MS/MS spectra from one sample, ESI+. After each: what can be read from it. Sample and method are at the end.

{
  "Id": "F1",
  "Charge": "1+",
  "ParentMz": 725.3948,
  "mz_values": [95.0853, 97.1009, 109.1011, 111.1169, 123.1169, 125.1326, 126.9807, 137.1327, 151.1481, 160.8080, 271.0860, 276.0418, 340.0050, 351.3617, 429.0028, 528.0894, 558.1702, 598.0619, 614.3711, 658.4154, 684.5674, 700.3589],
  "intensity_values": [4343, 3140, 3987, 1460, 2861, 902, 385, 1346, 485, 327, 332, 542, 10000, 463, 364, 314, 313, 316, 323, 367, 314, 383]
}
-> Low-mass fragments fit 137.1327 C10H17+, 125.1326 C9H17+, 123.1169 C9H15+, 111.1169 C8H15+, 109.1011 C8H13+, 97.1009 C7H13+, 95.0853 C7H11+. RT 3746 s.

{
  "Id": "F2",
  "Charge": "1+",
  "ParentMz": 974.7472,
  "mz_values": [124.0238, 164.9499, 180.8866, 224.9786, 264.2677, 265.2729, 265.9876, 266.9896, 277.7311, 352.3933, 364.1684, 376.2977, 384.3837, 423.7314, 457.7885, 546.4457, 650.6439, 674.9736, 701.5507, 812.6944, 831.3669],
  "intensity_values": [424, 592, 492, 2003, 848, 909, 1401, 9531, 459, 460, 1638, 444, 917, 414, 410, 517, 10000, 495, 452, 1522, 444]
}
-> Likely the lipid Hex2Cer 42:1;O2 (C54H103NO13, [M+H]+). RT 3748 s.
Peaks:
124.0238 C2H6NO5+
264.2677 C18H34N+
352.3933 C24H50N+
364.1684 C26H22NO+
384.3837 C24H50NO2+
650.6439 C42H84NO3+
812.6944 C48H94NO8+

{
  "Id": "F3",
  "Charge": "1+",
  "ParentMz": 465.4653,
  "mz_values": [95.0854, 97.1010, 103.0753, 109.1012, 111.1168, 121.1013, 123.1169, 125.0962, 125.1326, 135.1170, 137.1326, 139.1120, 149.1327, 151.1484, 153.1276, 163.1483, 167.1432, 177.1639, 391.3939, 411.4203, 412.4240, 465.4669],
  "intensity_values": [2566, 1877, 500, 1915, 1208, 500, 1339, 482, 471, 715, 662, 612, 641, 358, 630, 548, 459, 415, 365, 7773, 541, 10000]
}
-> Tentative composition C31H61O2+. Another ion of the same compound would help confirm this. RT 3769 s.
Peaks:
95.0854 C7H11+
97.1010 C7H13+
103.0753 C5H11O2+
109.1012 C8H13+
111.1168 C8H15+
121.1013 C9H13+
123.1169 C9H15+
125.0962 C8H13O+
125.1326 C9H17+
135.1170 C10H15+
137.1326 C10H17+
139.1120 C9H15O+
149.1327 C11H17+
151.1484 C11H19+
153.1276 C10H17O+
163.1483 C12H19+
167.1432 C11H19O+
177.1639 C13H21+
391.3939 C27H51O+
411.4203 C27H55O2+
465.4669 precursor

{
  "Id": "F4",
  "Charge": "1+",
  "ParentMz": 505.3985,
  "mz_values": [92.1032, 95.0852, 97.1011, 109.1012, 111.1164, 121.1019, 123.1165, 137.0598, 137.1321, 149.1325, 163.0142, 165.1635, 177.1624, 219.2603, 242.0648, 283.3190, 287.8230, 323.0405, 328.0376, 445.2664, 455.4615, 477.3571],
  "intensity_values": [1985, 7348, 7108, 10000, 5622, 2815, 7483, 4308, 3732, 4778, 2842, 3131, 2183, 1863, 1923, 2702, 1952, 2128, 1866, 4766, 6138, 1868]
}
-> Tentative composition C30H53N2O4+. This scan alone may not settle the call. RT 3756 s.
Peaks:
95.0852 C7H11+
97.1011 C7H13+
109.1012 C8H13+
111.1164 C8H15+
121.1019 C9H13+
123.1165 C9H15+
137.0598 C8H9O2+
137.1321 C10H17+
149.1325 C11H17+
165.1635 C12H21+

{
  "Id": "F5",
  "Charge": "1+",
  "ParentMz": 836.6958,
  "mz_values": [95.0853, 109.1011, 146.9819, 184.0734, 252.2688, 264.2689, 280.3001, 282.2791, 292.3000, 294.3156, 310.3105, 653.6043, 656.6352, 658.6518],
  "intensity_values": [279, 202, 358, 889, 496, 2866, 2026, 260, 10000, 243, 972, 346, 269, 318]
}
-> A weak lead: HexCer 44:3;O2, C50H93NO8, [M+H]+. RT 3768 s.
Peaks:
252.2688 C17H34N+
264.2689 C18H34N+
280.3001 C19H38N+
292.3000 C20H38N+
310.3105 C20H40NO+

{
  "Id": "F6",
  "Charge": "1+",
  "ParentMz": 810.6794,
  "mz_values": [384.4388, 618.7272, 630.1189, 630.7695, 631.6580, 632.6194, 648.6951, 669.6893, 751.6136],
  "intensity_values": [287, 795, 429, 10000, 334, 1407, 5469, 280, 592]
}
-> The ion is C48H92NO8+. This scan alone may not settle the call. Some main peaks are unassigned, so the spectrum may be mixed. RT 3766 s.

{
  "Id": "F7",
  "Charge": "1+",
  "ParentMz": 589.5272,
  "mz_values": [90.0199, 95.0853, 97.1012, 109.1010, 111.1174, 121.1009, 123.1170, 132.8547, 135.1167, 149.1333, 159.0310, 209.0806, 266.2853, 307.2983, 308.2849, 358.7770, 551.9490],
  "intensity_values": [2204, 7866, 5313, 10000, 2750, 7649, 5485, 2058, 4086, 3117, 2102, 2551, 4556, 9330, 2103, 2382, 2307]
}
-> Low-mass fragments fit 135.1167 C10H15+, 123.1170 C9H15+, 121.1009 C9H13+, 111.1174 C8H15+, 109.1010 C8H13+, 97.1012 C7H13+, 95.0853 C7H11+. RT 3745 s.

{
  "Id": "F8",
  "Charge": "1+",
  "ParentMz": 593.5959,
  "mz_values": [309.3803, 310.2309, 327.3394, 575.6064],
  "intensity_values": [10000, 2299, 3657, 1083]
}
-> C38H77N2O2+; most likely C38H76N2O2 as [M+H]+. No structure assigned. Some main peaks are unassigned, so the spectrum may be mixed. RT 3771 s.

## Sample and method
Organism: Homo sapiens
Mass spectrometer: LTQ Orbitrap Velos
Preparation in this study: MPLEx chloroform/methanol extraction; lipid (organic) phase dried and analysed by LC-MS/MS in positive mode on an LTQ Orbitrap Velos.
Run details: material: Calu-3 2B4 cells; treatment: mock infection; method: lipidomics, positive mode; time: 24 hours
Project: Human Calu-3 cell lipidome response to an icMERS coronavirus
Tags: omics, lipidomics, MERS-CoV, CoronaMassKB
